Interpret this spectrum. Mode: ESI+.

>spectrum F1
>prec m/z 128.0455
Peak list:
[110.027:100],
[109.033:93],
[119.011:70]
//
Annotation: Tentative composition C4H6N3O2+. RT 1.4 min.

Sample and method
Acquired on: impact
Study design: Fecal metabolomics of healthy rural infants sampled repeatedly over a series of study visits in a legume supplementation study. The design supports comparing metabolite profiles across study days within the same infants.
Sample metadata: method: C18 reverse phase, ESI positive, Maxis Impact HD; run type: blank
Title: Malawi Legume Study
Tags: Stool, metabolomics
MassIVE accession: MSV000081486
